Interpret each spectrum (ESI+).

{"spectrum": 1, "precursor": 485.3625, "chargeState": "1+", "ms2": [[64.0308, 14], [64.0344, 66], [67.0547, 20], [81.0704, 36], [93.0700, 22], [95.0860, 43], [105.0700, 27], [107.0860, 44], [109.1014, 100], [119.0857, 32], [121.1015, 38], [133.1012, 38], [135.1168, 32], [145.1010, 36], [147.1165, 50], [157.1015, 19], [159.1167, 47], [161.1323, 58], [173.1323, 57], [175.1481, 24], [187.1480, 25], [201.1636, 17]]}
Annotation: Low-mass fragments fit 157.1015 C12H13+, 135.1168 C10H15+, 133.1012 C10H13+, 121.1015 C9H13+, 119.0857 C9H11+, 109.1014 C8H13+, 107.0860 C8H11+, 105.0700 C8H9+, 95.0860 C7H11+, 93.0700 C7H9+, 81.0704 C6H9+, 67.0547 C5H7+. Formula: undetermined. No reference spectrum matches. RT 5.5 min.

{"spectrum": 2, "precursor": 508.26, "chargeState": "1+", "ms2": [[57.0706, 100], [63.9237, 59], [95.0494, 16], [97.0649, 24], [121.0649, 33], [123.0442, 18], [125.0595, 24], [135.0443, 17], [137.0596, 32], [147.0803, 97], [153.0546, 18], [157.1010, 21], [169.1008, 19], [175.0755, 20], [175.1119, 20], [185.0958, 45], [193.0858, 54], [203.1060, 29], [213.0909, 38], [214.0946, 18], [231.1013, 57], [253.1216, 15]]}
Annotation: Low-mass fragments fit 153.0546 C8H9O3+, 123.0442 C7H7O2+, 121.0649 C8H9O+, 97.0649 C6H9O+, 95.0494 C6H7O+. Formula: undetermined. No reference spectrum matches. RT 5.3 min.

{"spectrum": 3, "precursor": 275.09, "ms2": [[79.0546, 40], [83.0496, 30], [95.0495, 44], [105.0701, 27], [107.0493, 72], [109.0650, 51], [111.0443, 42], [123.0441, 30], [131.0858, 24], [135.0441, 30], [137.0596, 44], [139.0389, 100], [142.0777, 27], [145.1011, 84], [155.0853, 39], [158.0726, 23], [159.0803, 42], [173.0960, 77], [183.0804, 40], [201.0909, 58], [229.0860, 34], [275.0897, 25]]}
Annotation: Low-mass fragments fit 145.1011 C11H13+, 139.0389 C7H7O3+, 131.0858 C10H11+, 123.0441 C7H7O2+, 111.0443 C6H7O2+, 109.0650 C7H9O+, 107.0493 C7H7O+, 105.0701 C8H9+, 95.0495 C6H7O+, 83.0496 C5H7O+, 79.0546 C6H7+. Formula: undetermined. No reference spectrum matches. RT 5.9 min.

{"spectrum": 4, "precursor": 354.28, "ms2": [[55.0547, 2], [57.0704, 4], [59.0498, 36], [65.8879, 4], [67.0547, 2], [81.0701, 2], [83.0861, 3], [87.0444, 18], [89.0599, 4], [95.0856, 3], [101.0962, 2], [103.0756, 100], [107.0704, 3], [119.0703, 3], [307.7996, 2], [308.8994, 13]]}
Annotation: Low-mass fragments fit 103.0756 C5H11O2+, 87.0444 C4H7O2+. Formula: undetermined. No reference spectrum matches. RT 5.1 min.

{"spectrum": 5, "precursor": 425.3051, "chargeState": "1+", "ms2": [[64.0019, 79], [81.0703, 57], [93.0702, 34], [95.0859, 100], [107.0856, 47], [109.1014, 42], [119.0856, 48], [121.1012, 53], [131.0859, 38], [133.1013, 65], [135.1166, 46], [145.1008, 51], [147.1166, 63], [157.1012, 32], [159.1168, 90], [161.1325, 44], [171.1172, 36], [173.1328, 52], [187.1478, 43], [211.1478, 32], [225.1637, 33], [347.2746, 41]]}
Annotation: Low-mass fragments fit 173.1328 C13H17+, 171.1172 C13H15+, 161.1325 C12H17+, 159.1168 C12H15+, 157.1012 C12H13+, 133.1013 C10H13+, 131.0859 C10H11+, 121.1012 C9H13+, 119.0856 C9H11+, 109.1014 C8H13+, 107.0856 C8H11+, 95.0859 C7H11+, 93.0702 C7H9+, 81.0703 C6H9+. Formula: undetermined. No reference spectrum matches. RT 5.6 min.

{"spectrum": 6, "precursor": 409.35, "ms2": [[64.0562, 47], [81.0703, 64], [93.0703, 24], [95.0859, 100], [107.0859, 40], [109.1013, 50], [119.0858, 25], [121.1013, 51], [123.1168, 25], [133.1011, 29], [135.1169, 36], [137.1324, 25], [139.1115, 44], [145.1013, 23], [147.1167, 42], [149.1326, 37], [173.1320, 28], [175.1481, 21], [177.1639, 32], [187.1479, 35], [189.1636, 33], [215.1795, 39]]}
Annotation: Low-mass fragments fit 149.1326 C11H17+, 145.1013 C11H13+, 137.1324 C10H17+, 135.1169 C10H15+, 133.1011 C10H13+, 123.1168 C9H15+, 121.1013 C9H13+, 119.0858 C9H11+, 109.1013 C8H13+, 107.0859 C8H11+, 95.0859 C7H11+, 93.0703 C7H9+, 81.0703 C6H9+. Formula: undetermined. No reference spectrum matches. RT 5.5 min.

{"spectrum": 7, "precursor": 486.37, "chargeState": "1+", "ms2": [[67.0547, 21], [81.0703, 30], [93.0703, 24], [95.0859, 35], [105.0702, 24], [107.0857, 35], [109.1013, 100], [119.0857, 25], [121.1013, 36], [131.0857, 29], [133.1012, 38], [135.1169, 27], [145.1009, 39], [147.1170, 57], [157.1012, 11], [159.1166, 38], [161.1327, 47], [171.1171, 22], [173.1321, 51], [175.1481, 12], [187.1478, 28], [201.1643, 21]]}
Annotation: Low-mass fragments fit 171.1171 C13H15+, 161.1327 C12H17+, 157.1012 C12H13+, 147.1170 C11H15+, 135.1169 C10H15+, 133.1012 C10H13+, 131.0857 C10H11+, 121.1013 C9H13+, 119.0857 C9H11+, 109.1013 C8H13+, 107.0857 C8H11+, 105.0702 C8H9+, 95.0859 C7H11+, 93.0703 C7H9+, 81.0703 C6H9+, 67.0547 C5H7+. Formula: undetermined. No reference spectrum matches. RT 5.5 min.

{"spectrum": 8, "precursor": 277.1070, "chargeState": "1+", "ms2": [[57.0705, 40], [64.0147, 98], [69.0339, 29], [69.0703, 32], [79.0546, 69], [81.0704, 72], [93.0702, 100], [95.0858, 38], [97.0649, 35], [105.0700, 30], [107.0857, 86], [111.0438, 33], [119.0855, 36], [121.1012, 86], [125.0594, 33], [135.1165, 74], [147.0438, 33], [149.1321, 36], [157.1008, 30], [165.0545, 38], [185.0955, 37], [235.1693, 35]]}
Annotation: Low-mass fragments fit 121.1012 C9H13+, 119.0855 C9H11+, 107.0857 C8H11+, 105.0700 C8H9+, 97.0649 C6H9O+, 95.0858 C7H11+, 93.0702 C7H9+, 81.0704 C6H9+, 79.0546 C6H7+, 69.0703 C5H9+, 69.0339 C4H5O+. Formula: undetermined. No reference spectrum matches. RT 5.3 min.

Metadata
Species: Euphorbiaceae
Instrument: Q-Exactive Plus
Preparation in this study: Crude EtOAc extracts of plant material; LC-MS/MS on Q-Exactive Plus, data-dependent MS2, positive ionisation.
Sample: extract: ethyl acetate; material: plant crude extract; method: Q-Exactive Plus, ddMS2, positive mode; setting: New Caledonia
Dataset: New Caledonian Euphorbiaceae part2
